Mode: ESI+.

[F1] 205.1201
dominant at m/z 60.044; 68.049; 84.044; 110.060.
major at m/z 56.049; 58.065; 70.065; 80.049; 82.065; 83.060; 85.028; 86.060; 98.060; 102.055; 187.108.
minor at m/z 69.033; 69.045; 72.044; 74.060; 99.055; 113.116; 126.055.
Losses from the precursor: H2O to 187.108. Small ions: 102.055 C4H8NO2+, 99.055 C4H7N2O+, 98.060 C5H8NO+, 86.060 C4H8NO+, 85.028 C4H5O2+, 84.044 C4H6NO+, 83.060 C4H7N2+, 82.065 C5H8N+, 74.060 C3H8NO+, 72.044 C3H6NO+, 70.065 C4H8N+, 69.045 C3H5N2+, 69.033 C4H5O+, 68.049 C4H6N+, 60.044 C2H6NO+, 58.065 C3H8N+, 56.049 C3H6N+. RT = 0.7 min

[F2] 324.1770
dominant at m/z 163.108 [C6H15N2O3+ loss of C6H11NO4].
major at m/z 162.076 [C6H12NO4+ loss of C6H14N2O3].
minor at m/z 84.045 [C4H6NO+]; 102.055 [C4H8NO2+]; 115.039 [C5H7O3+]; 144.066 [C6H10NO3+ loss of C6H16N2O4]; 145.097 [C6H13N2O2+ loss of C6H13NO5]; 205.119 [C8H17N2O4+ loss of C4H9NO3].
trace at m/z 60.045; 68.050 [C4H6N+]; 85.029 [C4H5O2+]; 110.060; 126.055; 173.092; 187.108.
C12H26N3O7+; most likely C12H25N3O7 as [M+H]+. No structure assigned. Likely class: Organooxygen compounds. RT = 0.7 min.
Candidates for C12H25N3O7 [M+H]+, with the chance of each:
- 4-O-(6-Amino-6-deoxy-glucopyranosyl)-2-deoxy-streptamine, NCC1OC(OC2C(N)CC(N)C(O)C2O)C(O)C(O)C1O 27%
- Paromamine, NC1CC(N)C(OC2OC(CO)C(O)C(O)C2N)C(O)C1O 21%
- Tobramycin, fragment AB or degraded, NC1CC(N)C(OC2OC(CO)C(O)C(N)C2O)C(O)C1O 10%
- not listed 42%

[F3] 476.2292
dominant at m/z 70.065 [C4H8N+]; 413.234.
major at m/z 256.148 [C12H22N3OS+]; 386.211 [C16H30N6O3S+•].
minor at m/z 71.069; 84.081 [C5H10N+]; 86.060 [C4H8NO+]; 115.087 [C5H11N2O+]; 127.087; 129.102 [C6H13N2O+]; 140.082 [C6H10N3O+]; 145.097 [C6H13N2O2+]; 158.093 [C6H12N3O2+]; 175.119 [C6H15N4O2+]; 212.140 [C10H18N3O2+]; 255.146 [C11H19N4O3+]; 312.167 [C13H22N5O4+ loss of C5H12N2O2S]; 313.171; 330.197 [C14H28N5O2S+ loss of C4H6N2O4]; 385.208 [C17H29N4O6+ loss of CH5N3S]; 396.208; 412.232 [C17H30N7O5+ loss of CH4OS].
C18H34N7O6S+; most likely C18H33N7O6S as [M+H]+. No structure assigned. Likely class: Polypeptides. A better scan would help confirm this. RT = 0.9 min

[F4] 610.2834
dominant at m/z 127.086; 286.140.
major at m/z 155.081; 189.087 [C7H13N2O4+]; 610.282 [precursor].
minor at m/z 86.060 [C4H8NO+]; 171.076 [C7H11N2O3+]; 250.119 [C12H16N3O3+]; 268.129 [C12H18N3O4+]; 325.151; 422.203; 456.208 [C19H30N5O8+ loss of C7H10N2O2].
trace at m/z 139.086; 143.081; 183.077; 211.108 [C10H15N2O3+]; 228.098; 297.156; 343.161; 394.208; 553.260 [C24H37N6O9+ loss of C2H3NO].
[M+H]+ of C26H39N7O10; a weak lead is NCC(=O)N1CCCC1C(=O)N1CC(O)CC1C(=O)NCC(=O)N1CCCC1C(=O)N1CC(O)CC1C(=O)NCC(=O)O or something close to it. RT = 0.9 min.
Candidates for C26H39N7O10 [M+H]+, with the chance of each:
- NCC(=O)N1CCCC1C(=O)N1CC(O)CC1C(=O)NCC(=O)N1CCCC1C(=O)N1CC(O)CC1C(=O)NCC(=O)O 62%
- not listed 38%

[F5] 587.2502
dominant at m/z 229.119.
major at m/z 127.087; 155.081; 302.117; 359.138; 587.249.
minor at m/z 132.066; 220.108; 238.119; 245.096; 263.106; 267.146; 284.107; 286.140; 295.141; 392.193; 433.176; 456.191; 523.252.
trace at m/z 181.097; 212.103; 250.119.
Small ions: 132.066 C5H10NO3+. RT = 0.9 min

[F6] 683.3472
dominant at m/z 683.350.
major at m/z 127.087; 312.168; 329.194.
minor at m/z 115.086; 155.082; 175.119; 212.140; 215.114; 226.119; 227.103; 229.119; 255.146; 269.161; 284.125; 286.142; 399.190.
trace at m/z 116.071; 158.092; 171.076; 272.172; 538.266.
Small ions: 171.076 C7H11N2O3+, 158.092 C6H12N3O2+, 116.071 C5H10NO2+, 115.086 C5H11N2O+. RT = 0.9 min

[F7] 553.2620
dominant at m/z 127.086; 229.119 [C10H17N2O4+]; 230.122.
major at m/z 128.090; 155.081; 231.124 [C12H15N4O+]; 401.194.
minor at m/z 86.060 [C4H8NO+]; 132.065 [C5H10NO3+]; 156.085; 171.077 [C7H11N2O3+]; 250.119 [C12H16N3O3+]; 251.122; 268.130 [C12H18N3O4+]; 269.133; 270.134; 326.155; 327.157 [C16H19N6O2+]; 400.192; 423.208 [C16H31N4O9+ loss of C8H6N2]; 424.210; 498.248.
[M+H]+ of C24H36N6O9; a weak lead is NCC(=O)N1CCCC1C(=O)N1CC(O)CC1C(=O)NCC(=O)N1CCCC1C(=O)N1CC(O)CC1C(=O)O or something close to it. RT = 0.9 min.
Candidates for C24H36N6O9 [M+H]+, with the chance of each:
- NCC(=O)N1CCCC1C(=O)N1CC(O)CC1C(=O)NCC(=O)N1CCCC1C(=O)N1CC(O)CC1C(=O)O 16%
- not listed 84%

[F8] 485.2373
dominant at m/z 70.065 [C4H8N+]; 163.108 [C6H15N2O3+]; 187.108 [C8H15N2O3+]; 357.177 [C15H25N4O6+ loss of C5H8N2O2].
major at m/z 127.087; 162.076 [C6H12NO4+]; 205.119 [C8H17N2O4+]; 260.124 [C10H18N3O5+].
minor at m/z 86.060 [C4H8NO+]; 144.066 [C6H10NO3+]; 155.082; 171.077 [C7H11N2O3+]; 224.103 [C10H14N3O3+]; 226.119 [C10H16N3O3+]; 242.114 [C10H16N3O4+]; 244.129 [C10H18N3O4+]; 324.177 [C12H26N3O7+ loss of C8H7N3O]; 485.236 [precursor].
trace at m/z 84.044; 281.125 [C12H17N4O4+]; 299.135 [C12H19N4O5+ loss of C8H14N2O3]; 366.187.
C20H33N6O8+; most likely C20H32N6O8 as [M+H]+. No structure assigned. Likely class: Polypeptides. RT = 0.9 min

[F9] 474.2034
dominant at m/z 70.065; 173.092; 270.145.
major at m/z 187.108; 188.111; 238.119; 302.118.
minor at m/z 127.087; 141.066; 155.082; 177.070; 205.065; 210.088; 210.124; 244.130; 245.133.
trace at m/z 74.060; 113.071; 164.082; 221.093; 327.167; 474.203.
Small ions: 173.092 C7H13N2O3+, 141.066 C6H9N2O2+, 70.065 C4H8N+. Candidate ion formulas, none certain: C27H28N3O5+ (score 0.29, explains 92%). RT = 0.9 min

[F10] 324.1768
dominant at m/z 163.108 [C6H15N2O3+ loss of C6H11NO4].
major at m/z 162.076 [C6H12NO4+ loss of C6H14N2O3].
minor at m/z 68.050 [C4H6N+]; 84.044 [C4H6NO+]; 85.028 [C4H5O2+]; 102.055 [C4H8NO2+]; 115.039 [C5H7O3+]; 144.066 [C6H10NO3+ loss of C6H16N2O4]; 145.097 [C6H13N2O2+ loss of C6H13NO5]; 205.119 [C8H17N2O4+ loss of C4H9NO3].
trace at m/z 60.044; 97.029; 98.060; 110.060; 126.055; 146.081; 187.108.
C12H26N3O7+; most likely C12H25N3O7 as [M+H]+. No structure assigned. Likely class: Organooxygen compounds. RT = 1.0 min.
Candidates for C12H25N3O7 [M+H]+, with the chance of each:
- 4-O-(6-Amino-6-deoxy-glucopyranosyl)-2-deoxy-streptamine, NCC1OC(OC2C(N)CC(N)C(O)C2O)C(O)C(O)C1O 27%
- Paromamine, NC1CC(N)C(OC2OC(CO)C(O)C(O)C2N)C(O)C1O 21%
- Tobramycin, fragment AB or degraded, NC1CC(N)C(OC2OC(CO)C(O)C(N)C2O)C(O)C1O 10%
- not listed 42%

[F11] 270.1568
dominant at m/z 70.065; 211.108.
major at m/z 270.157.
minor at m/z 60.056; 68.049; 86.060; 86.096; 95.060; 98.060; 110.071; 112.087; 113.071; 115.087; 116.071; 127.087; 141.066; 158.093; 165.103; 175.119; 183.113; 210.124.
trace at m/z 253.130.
Candidate ion formulas, none certain: C11H20N5O3+ (score 0.88, explains 100%). The first would be C11H19N5O3 as [M+H]+. Under C11H20N5O3+: fragment formulas: 253.130 C11H17N4O3+, 211.108 C10H15N2O3+, 210.124 C10H16N3O2+, 183.113 C9H15N2O2+, 175.119 C6H15N4O2+, 165.103 C9H13N2O+, 158.093 C6H12N3O2+, 141.066 C6H9N2O2+, 116.071 C5H10NO2+, 115.087 C5H11N2O+, 113.071 C5H9N2O+, 112.087 C5H10N3+, 110.071 C5H8N3+, 98.060 C5H8NO+, 95.060 C5H7N2+, 86.096 C5H12N+, 86.060 C4H8NO+, 70.065 C4H8N+, 68.049 C4H6N+. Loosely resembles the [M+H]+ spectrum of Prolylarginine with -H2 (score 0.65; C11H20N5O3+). RT = 1.0 min

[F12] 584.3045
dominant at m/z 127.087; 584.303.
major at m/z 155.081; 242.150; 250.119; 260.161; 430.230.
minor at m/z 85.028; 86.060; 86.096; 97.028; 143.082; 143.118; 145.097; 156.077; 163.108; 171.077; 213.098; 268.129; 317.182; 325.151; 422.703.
Small ions: 171.077 C7H11N2O3+, 163.108 C6H15N2O3+, 156.077 C6H10N3O2+, 145.097 C6H13N2O2+, 143.118 C7H15N2O+, 143.082 C6H11N2O2+, 97.028 C5H5O2+, 86.096 C5H12N+, 86.060 C4H8NO+, 85.028 C4H5O2+. Candidate ion formulas, none certain: C25H42N7O9+ (score 0.22, explains 96%). RT = 1.1 min

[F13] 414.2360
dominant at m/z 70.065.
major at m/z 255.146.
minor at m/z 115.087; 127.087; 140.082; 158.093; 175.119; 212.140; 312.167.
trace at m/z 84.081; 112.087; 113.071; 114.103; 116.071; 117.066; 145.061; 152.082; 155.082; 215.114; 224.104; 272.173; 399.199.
Small ions: 158.093 C6H12N3O2+, 140.082 C6H10N3O+, 115.087 C5H11N2O+, 70.065 C4H8N+. RT = 1.1 min

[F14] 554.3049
dominant at m/z 554.305 [precursor].
major at m/z 127.086; 255.145 [C11H19N4O3+]; 312.167 [C13H22N5O4+].
minor at m/z 115.086 [C5H11N2O+]; 155.081; 175.119 [C6H15N4O2+]; 208.108 [C10H14N3O2+]; 212.139 [C10H18N3O2+]; 215.114 [C8H15N4O3+]; 283.140; 369.189 [C15H25N6O5+ loss of C8H15N3O2]; 537.278 [C23H37N8O7+ loss of NH3].
trace at m/z 140.082 [C6H10N3O+]; 152.082 [C7H10N3O+]; 158.092 [C6H12N3O2+]; 213.123 [C10H17N2O3+]; 226.119 [C10H16N3O3+]; 269.161; 272.172 [C11H22N5O3+]; 329.194 [C13H25N6O4+]; 536.293 [C23H38N9O6+ loss of H2O].
[M+H]+ of C23H39N9O7; a weak lead is CC(NC(=O)C1CCCN1C(=O)CN)C(=O)NCC(=O)N1CCCC1C(=O)NC(CCCN=C(N)N)C(=O)O or something close to it. Likely class: Polypeptides. RT = 1.1 min.
Candidates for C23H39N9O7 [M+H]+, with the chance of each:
- CC(NC(=O)C1CCCN1C(=O)CN)C(=O)NCC(=O)N1CCCC1C(=O)NC(CCCN=C(N)N)C(=O)O 15%
- not listed 85%

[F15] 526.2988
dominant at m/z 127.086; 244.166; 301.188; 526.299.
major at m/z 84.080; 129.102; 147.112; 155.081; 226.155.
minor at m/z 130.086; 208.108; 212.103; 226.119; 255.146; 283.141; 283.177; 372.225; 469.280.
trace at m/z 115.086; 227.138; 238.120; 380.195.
Small ions: 147.112 C6H15N2O2+, 84.080 C5H10N+. RT = 1.1 min

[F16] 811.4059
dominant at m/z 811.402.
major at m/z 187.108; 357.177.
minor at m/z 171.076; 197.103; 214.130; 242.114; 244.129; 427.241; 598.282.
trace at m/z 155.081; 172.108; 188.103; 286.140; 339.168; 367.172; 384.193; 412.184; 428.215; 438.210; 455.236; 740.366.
Small ions: 172.108 C7H14N3O2+, 171.076 C7H11N2O3+. RT = 1.1 min

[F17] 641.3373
dominant at m/z 641.338 [precursor].
major at m/z 255.145; 312.167; 414.235.
minor at m/z 115.086 [C5H11N2O+]; 127.086; 155.081; 175.119 [C6H15N4O2+]; 212.139 [C10H18N3O2+]; 215.114 [C8H15N4O3+]; 226.119 [C10H16N3O3+]; 242.114 [C10H16N3O4+]; 244.165 [C11H22N3O3+]; 272.172 [C11H22N5O3+]; 295.140; 352.161; 480.256 [C21H34N7O6+ loss of C5H11N3O3].
trace at m/z 140.082 [C6H10N3O+]; 226.155 [C11H20N3O2+]; 285.156; 301.188; 329.193.
C26H45N10O9+; most likely C26H44N10O9 as [M+H]+. No structure assigned. Likely class: Polypeptides. RT = 1.1 min

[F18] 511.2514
dominant at m/z 70.065 [C4H8N+]; 127.087.
major at m/z 155.082; 187.108 [C8H15N2O3+]; 357.177 [C15H25N4O6+ loss of C7H10N2O2]; 511.251 [precursor].
minor at m/z 86.060 [C4H8NO+]; 171.077 [C7H11N2O3+]; 229.119 [C10H17N2O4+]; 244.129 [C10H18N3O4+]; 250.119 [C12H16N3O3+]; 268.130 [C12H18N3O4+]; 325.151 [C14H21N4O5+ loss of C8H14N2O3]; 454.230 [C20H32N5O7+ loss of C2H3NO].
trace at m/z 143.082; 228.098; 286.141; 297.156; 422.204; 493.240.
[M+H]+ of C22H34N6O8; a weak lead is CC(NC(=O)C1CCCN1C(=O)CNC(=O)C1CC(O)CN1C(=O)C1CCCN1C(=O)CN)C(=O)O or something close to it. Likely class: Polypeptides. RT = 1.1 min.
Candidates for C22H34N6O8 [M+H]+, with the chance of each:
- CC(NC(=O)C1CCCN1C(=O)CNC(=O)C1CC(O)CN1C(=O)C1CCCN1C(=O)CN)C(=O)O 65%
- not listed 35%

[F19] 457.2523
dominant at m/z 70.065 [C4H8N+].
minor at m/z 84.081 [C5H10N+]; 115.087 [C5H11N2O+]; 127.087; 129.102 [C6H13N2O+]; 155.082; 157.097 [C7H13N2O2+]; 186.124 [C8H16N3O2+]; 191.066 [C6H11N2O5+]; 212.140 [C10H18N3O2+]; 255.145 [C11H19N4O3+]; 457.251 [precursor].
trace at m/z 70.029; 101.071; 140.082 [C6H10N3O+]; 141.102; 158.093; 168.077 [C7H10N3O2+]; 175.119; 224.103 [C10H14N3O3+]; 226.119 [C10H16N3O3+]; 242.114.
Tentative composition C18H33N8O6+. RT = 1.1 min.
Candidates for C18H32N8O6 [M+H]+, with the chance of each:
- Rigin, N=C(N)NCCCC(NC(=O)C1CCCN1C(=O)C(CCC(N)=O)NC(=O)CN)C(=O)O 10%
- not listed 90%

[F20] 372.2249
dominant at m/z 84.081 [C5H10N+]; 86.060 [C4H8NO+]; 129.103 [C6H13N2O+]; 143.082 [C6H11N2O2+]; 204.135 [C8H18N3O3+ loss of C8H12N2O2].
major at m/z 130.087 [C6H12NO2+]; 147.113 [C6H15N2O2+]; 171.077 [C7H11N2O3+]; 186.124 [C8H16N3O2+ loss of C8H14N2O3]; 228.099 [C11H16O5+•]; 261.157.
minor at m/z 68.050 [C4H6N+]; 70.065 [C4H8N+]; 101.107 [C5H13N2+]; 141.103 [C7H13N2O+]; 187.109 [C8H15N2O3+ loss of C8H15N3O2]; 246.110; 271.142.
trace at m/z 71.069; 169.098; 246.172; 356.195.
Tentative composition C16H30N5O5+. RT = 1.2 min.
Candidates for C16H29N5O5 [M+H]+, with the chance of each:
- prolylglutaminyllysine, NCCCCC(NC(=O)C(CCC(N)=O)NC(=O)C1CCCN1)C(=O)O 6%
- C=C(NC(=O)CNC(=O)C(N)CCCCN)C(=O)NC(C(=O)O)C(C)C (in silico) 4%
- CC(NC(=O)C1CCCN1)C(=O)NCC(=O)NC(CCCCN)C(=O)O (in silico) 3%
- not listed 87%

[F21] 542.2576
dominant at m/z 101.071 [C4H9N2O+]; 127.087; 244.129 [C10H18N3O4+].
major at m/z 84.044 [C4H6NO+]; 155.082; 203.103 [C8H15N2O4+]; 226.119 [C10H16N3O3+]; 301.151 [C12H21N4O5+]; 340.162 [C14H22N5O5+]; 542.259 [precursor].
minor at m/z 86.060 [C4H8NO+]; 115.087 [C5H11N2O+]; 147.077 [C5H11N2O3+]; 172.108 [C7H14N3O2+]; 189.087 [C7H13N2O4+]; 224.103 [C10H14N3O3+]; 242.114 [C10H16N3O4+]; 260.124; 265.130 [C12H17N4O3+]; 283.141 [C12H19N4O4+]; 326.182; 354.177.
C22H36N7O9+; most likely C22H35N7O9 as [M+H]+. No structure assigned. Likely class: Polypeptides. A better scan would help confirm this. RT = 1.2 min.
Candidates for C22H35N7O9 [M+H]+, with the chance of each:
- CC(NC(=O)C1CCCN1C(=O)CNC(=O)C(CO)NC(=O)C1CCCN1C(=O)CN)C(=O)NCC(=O)O (in silico) 12%
- not listed 88%

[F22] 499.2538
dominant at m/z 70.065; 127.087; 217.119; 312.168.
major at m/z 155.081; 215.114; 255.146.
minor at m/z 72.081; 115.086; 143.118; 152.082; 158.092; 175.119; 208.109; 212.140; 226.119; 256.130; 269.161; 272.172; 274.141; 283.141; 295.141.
Small ions: 158.092 C6H12N3O2+, 152.082 C7H10N3O+, 143.118 C7H15N2O+, 115.086 C5H11N2O+, 72.081 C4H10N+, 70.065 C4H8N+. RT = 1.2 min

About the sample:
Organism or sample type: Burkholderia
Mass spectrometer: Orbitrap ID-X
Study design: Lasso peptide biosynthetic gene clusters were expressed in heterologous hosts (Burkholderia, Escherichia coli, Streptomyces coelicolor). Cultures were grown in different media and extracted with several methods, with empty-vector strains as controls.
Sample: medium: 2S4G; extract: XAD resin; method: Orbitrap ID-X LC-MS/MS
Study: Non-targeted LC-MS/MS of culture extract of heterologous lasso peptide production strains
Keywords: Lasso Peptides, Heterologous Production, Natural Products
